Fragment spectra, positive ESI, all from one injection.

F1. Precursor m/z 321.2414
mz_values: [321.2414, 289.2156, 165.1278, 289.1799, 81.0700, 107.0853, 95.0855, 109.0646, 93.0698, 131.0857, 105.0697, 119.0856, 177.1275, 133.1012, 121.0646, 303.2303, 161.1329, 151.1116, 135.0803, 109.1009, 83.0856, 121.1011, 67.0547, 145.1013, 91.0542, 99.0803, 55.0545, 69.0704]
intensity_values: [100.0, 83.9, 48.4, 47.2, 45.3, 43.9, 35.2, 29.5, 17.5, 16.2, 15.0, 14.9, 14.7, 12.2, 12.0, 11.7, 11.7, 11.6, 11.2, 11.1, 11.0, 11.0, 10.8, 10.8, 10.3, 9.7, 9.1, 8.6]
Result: Precursor loses H2O to 303.2303, CH4O to 289.2156. By mass alone: 165.1278 C11H17O+, 161.1329 C12H17+, 151.1116 C10H15O+, 145.1013 C11H13+, 135.0803 C9H11O+, 133.1012 C10H13+, 131.0857 C10H11+, 121.1011 C9H13+, 121.0646 C8H9O+, 119.0856 C9H11+, 109.1009 C8H13+, 109.0646 C7H9O+, 107.0853 C8H11+, 105.0697 C8H9+, 99.0803 C6H11O+, 95.0855 C7H11+, 93.0698 C7H9+, 91.0542 C7H7+, 83.0856 C6H11+, 81.0700 C6H9+, 69.0704 C5H9+, 67.0547 C5H7+, 55.0545 C4H7+. RT = 359 s

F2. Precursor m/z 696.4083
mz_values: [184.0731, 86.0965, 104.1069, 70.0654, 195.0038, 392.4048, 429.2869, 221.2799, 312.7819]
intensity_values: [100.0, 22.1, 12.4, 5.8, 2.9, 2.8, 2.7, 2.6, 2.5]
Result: By mass alone: 104.1069 C5H14NO+, 86.0965 C5H12N+, 70.0654 C4H8N+. Candidate ion formulas, none certain: C40H58NO9+ (score 0.30, explains 77%). RT = 366 s

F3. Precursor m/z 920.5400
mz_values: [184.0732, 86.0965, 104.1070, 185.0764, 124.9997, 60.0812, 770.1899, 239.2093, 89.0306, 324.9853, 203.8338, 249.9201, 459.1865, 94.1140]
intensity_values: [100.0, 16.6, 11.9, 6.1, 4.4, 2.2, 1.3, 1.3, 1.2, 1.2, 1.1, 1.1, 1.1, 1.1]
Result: By mass alone: 104.1070 C5H14NO+, 86.0965 C5H12N+. RT = 376 s

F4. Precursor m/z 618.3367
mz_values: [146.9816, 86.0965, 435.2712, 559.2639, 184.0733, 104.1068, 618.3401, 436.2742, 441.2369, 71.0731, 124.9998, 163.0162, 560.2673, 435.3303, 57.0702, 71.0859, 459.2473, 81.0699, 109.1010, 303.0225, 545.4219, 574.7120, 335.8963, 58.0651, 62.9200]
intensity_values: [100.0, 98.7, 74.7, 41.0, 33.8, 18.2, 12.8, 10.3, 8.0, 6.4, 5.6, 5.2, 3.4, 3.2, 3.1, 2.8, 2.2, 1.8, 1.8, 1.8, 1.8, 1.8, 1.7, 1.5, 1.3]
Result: Tentatively the lipid PC 20:1;O2 (C28H54NO10P, [M+Na]+). Confidence 0.53. RT = 384 s.
Fragment ions: 618.3401 C28H54NNaO10P+ precursor | 559.2639 C25H45NaO10P+ loss of C3H9N | 441.2369 C21H39NaO6P+ loss of C7H15NO4 | 435.2712 C23H40NaO6+ loss of C5H14NO4P | 146.9816 C2H5NaO4P+ | 104.1068 C5H14NO+ | 86.0965 C5H12N+

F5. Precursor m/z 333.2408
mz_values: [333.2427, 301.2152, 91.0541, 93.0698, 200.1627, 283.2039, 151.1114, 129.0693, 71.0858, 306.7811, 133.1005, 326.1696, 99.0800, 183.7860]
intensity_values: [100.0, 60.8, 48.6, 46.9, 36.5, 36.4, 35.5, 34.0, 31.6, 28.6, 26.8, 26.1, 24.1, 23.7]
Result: Composition C21H33O3+; not identified further. A better scan would help confirm this. Confidence 0.93. RT = 399 s.
Fragment ions: 333.2427 C21H33O3+ precursor | 301.2152 C20H29O2+ loss of CH4O | 151.1114 C10H15O+ loss of C11H18O2 | 133.1005 C10H13+ | 129.0693 C10H9+ | 99.0800 C6H11O+ | 93.0698 C7H9+ | 91.0541 C7H7+ | 71.0858 C5H11+

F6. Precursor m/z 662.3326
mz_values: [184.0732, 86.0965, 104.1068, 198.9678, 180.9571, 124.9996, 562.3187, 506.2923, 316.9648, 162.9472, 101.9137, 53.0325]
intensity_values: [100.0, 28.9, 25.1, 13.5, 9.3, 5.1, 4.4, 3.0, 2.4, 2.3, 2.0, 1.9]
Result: By mass alone: 104.1068 C5H14NO+, 86.0965 C5H12N+. RT = 421 s

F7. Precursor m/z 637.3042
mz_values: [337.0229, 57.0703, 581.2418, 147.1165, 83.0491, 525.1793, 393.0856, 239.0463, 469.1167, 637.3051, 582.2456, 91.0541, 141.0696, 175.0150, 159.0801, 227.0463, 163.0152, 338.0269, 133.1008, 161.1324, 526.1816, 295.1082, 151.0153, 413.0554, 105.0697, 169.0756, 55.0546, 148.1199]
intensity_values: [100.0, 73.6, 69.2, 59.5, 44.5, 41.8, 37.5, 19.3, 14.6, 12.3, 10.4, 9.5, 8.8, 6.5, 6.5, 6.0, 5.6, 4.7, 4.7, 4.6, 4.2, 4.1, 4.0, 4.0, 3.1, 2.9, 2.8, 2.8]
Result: Tentative composition C33H51O8P2+. Confidence 0.66. RT = 485 s.
Fragment ions: 637.3051 C33H51O8P2+ precursor | 581.2418 C29H43O8P2+ loss of C4H8 | 525.1793 C25H35O8P2+ loss of C8H16 | 469.1167 C21H27O8P2+ loss of C12H24 | 413.0554 C17H19O8P2+ | 393.0856 C15H23O8P2+ | 337.0229 C11H15O8P2+ | 295.1082 C15H20O4P+ | 239.0463 C11H12O4P+ | 227.0463 C10H12O4P+ | 175.0150 C6H8O4P+ | 163.0152 C5H8O4P+ | 161.1324 C12H17+ | 159.0801 C11H11O+ | 151.0153 C4H8O4P+ | 147.1165 C11H15+ | 141.0696 C11H9+ | 133.1008 C10H13+ | 91.0541 C7H7+ | 83.0491 C5H7O+ | 57.0703 C4H9+
Chance of each structure for C33H50O8P2 [M+H]+: CC(C)(C)c1ccc(OP2(=O)OCC3(CO2)COP(=O)(Oc2ccc(C(C)(C)C)cc2C(C)(C)C)OC3)c(C(C)(C)C)c1: 0.49 | none of these: 0.51

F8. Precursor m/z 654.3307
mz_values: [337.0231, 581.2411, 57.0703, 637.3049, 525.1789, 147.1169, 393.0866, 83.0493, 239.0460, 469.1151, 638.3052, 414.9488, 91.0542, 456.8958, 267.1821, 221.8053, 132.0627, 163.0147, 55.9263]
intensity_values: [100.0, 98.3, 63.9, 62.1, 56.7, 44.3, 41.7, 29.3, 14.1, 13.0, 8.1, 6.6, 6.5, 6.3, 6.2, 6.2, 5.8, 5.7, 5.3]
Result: Tentative composition C33H54NO8P2+. Confidence 0.79. RT = 485 s.
Fragment ions: 637.3049 C33H51O8P2+ loss of NH3 | 581.2411 C29H43O8P2+ loss of C4H11N | 525.1789 C25H35O8P2+ loss of C8H19N | 469.1151 C21H27O8P2+ loss of C12H27N | 393.0866 C15H23O8P2+ | 337.0231 C11H15O8P2+ | 239.0460 C11H12O4P+ | 163.0147 C5H8O4P+ | 147.1169 C11H15+ | 91.0542 C7H7+ | 83.0493 C5H7O+ | 57.0703 C4H9+
Chance of each structure for C33H50O8P2 [M+NH4]+: CC(C)(C)c1ccc(OP2(=O)OCC3(CO2)COP(=O)(Oc2ccc(C(C)(C)C)cc2C(C)(C)C)OC3)c(C(C)(C)C)c1: 0.51 | none of these: 0.49

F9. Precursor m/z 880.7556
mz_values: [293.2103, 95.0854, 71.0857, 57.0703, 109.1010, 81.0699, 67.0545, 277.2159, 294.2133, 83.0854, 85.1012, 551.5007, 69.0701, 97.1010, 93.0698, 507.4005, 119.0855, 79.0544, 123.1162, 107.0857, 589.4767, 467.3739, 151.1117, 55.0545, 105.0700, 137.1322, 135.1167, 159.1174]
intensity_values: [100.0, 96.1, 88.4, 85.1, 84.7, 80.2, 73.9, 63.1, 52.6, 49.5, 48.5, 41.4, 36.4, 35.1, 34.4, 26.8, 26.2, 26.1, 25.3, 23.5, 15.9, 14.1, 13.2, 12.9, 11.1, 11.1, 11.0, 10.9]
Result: Tentative composition C53H102NO8+. RT = 578 s.
Fragment ions: 551.5007 C35H67O4+ | 467.3739 C28H51O5+ | 293.2103 C18H29O3+ | 277.2159 C18H29O2+ | 159.1174 C12H15+ | 151.1117 C10H15O+ | 137.1322 C10H17+ | 135.1167 C10H15+ | 123.1162 C9H15+ | 119.0855 C9H11+ | 109.1010 C8H13+ | 107.0857 C8H11+ | 105.0700 C8H9+ | 97.1010 C7H13+ | 95.0854 C7H11+ | 93.0698 C7H9+ | 85.1012 C6H13+ | 83.0854 C6H11+ | 81.0699 C6H9+ | 79.0544 C6H7+ | 71.0857 C5H11+ | 69.0701 C5H9+ | 67.0545 C5H7+ | 57.0703 C4H9+ | 55.0545 C4H7+

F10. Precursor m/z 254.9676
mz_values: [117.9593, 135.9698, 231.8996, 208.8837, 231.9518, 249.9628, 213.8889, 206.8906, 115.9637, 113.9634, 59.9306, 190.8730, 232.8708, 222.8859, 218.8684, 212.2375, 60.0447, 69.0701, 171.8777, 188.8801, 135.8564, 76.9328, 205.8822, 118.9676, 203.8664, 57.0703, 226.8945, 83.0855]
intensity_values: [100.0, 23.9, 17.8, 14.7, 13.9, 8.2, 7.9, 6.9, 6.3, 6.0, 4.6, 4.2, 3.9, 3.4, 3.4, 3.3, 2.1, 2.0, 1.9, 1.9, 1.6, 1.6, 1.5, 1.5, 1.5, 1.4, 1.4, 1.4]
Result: Reads as inorganic or metal-containing ion. Confidence 0.80. RT = 712 s

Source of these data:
Organism or sample type: Mus musculus
Instrument: Q Exactive
Preparation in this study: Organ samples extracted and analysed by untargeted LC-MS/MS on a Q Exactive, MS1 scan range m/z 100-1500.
Sex: female
Material: heart
Data set: ABX 3D Mouse Plates 22-28
